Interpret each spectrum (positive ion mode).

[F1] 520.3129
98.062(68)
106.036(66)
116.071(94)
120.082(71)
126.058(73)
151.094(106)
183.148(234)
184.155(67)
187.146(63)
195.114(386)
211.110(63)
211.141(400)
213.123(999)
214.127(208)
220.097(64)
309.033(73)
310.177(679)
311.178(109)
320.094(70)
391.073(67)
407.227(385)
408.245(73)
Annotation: Likely formula C26H41N5O6 ([M+H]+, ion C26H42N5O6+). Class: Polypeptides. A better scan would help confirm this. Confidence 0.89. RT = 2.7 min.
Possible structures for C26H41N5O6 [M+H]+ (probability): CCC(C)C(N)C(=O)N1CCCC1C(=O)N1CCCC1C(=O)N1CCCC1C(=O)N1CCCC1C(=O)O (in silico): 0.10 | CC(C)CC(N)C(=O)N1CCCC1C(=O)N1CCCC1C(=O)N1CCCC1C(=O)N1CCCC1C(=O)O (in silico): 0.07 | other: 0.83
Peak assignments: m/z 310.177 C15H24N3O4+ | m/z 220.097 C12H14NO3+ | m/z 213.123 C10H17N2O3+ | m/z 211.141 C6H19N4O4+ | m/z 195.114 C10H15N2O2+ | m/z 120.082 C8H10N+ | m/z 116.071 C5H10NO2+

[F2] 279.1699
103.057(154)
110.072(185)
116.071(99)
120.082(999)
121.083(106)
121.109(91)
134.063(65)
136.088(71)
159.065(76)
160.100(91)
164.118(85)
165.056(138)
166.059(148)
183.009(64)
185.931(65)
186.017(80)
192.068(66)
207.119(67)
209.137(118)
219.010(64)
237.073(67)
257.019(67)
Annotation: [M+H]+ of C15H22N2O3; a weak lead is H-Phe-Leu-OH, CC(C)CC(NC(=O)C(N)Cc1ccccc1)C(=O)O or something close to it. Class: Carboxylic acids and derivatives. Confidence 0.58. RT = 2.9 min.
Peak assignments: m/z 165.056 C9H9O3+ | m/z 120.082 C8H10N+ | m/z 116.071 C5H10NO2+

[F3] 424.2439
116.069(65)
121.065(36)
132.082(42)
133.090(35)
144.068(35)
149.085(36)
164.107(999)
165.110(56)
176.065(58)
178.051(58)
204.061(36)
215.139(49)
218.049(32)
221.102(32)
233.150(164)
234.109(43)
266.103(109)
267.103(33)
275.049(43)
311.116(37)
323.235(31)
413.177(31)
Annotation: Likely formula C21H33N3O6 ([M+H]+, ion C21H34N3O6+). Confidence 0.77. RT = 3.2 min.
Peak assignments: m/z 266.103 C13H16NO5+ | m/z 234.109 C8H16N3O5+ | m/z 233.150 C10H21N2O4+ | m/z 215.139 C10H19N2O3+ | m/z 178.051 C9H8NO3+ | m/z 164.107 C10H14NO+ | m/z 132.082 C9H10N+

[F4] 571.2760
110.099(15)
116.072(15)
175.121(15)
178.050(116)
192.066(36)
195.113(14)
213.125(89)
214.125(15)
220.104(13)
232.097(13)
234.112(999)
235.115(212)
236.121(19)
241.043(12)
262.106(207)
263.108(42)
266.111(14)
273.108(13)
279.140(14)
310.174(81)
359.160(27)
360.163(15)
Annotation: Tentative composition C29H39N4O8+. Confidence 0.68. RT = 3.6 min.
Peak assignments: m/z 213.125 C10H17N2O3+ | m/z 178.050 C9H8NO3+

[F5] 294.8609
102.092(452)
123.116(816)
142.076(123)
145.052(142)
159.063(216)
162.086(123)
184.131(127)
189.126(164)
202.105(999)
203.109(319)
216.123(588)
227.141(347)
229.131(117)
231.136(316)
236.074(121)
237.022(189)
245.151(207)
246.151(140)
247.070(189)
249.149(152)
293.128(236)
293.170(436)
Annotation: Unknown. RT = 3.6 min

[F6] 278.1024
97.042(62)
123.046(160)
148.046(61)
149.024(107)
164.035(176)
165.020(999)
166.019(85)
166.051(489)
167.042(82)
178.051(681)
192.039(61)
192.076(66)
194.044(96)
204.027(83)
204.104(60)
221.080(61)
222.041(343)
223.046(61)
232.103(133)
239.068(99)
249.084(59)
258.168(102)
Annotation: Tentative composition C14H16NO5+. Confidence 0.57. RT = 3.7 min.
Peak assignments: m/z 222.041 C10H8NO5+ | m/z 178.051 C9H8NO3+ | m/z 166.051 C8H8NO3+ | m/z 164.035 C8H6NO3+ | m/z 149.024 C8H5O3+

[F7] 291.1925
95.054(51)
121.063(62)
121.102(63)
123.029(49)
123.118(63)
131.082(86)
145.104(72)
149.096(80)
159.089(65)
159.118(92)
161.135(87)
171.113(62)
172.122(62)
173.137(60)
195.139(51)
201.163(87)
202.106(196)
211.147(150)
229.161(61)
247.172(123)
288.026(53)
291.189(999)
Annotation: By mass alone: 121.102 C9H13+. RT = 4.1 min

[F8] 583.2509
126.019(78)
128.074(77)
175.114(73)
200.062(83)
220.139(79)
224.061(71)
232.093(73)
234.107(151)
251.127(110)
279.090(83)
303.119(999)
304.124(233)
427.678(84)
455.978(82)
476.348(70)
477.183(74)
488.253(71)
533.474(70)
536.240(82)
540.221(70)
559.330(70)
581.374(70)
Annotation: Tentative composition C30H40NaO10+. Confidence 0.73. RT = 4.2 min.
Peak assignments: m/z 303.119 C24H15+ | m/z 251.127 C12H20NaO4+

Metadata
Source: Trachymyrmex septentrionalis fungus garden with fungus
MS platform: maXis
Extract: dichloromethane-methanol 2:1
Method: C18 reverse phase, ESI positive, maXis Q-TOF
Material: fungus garden
Strain: JKS1884
Study: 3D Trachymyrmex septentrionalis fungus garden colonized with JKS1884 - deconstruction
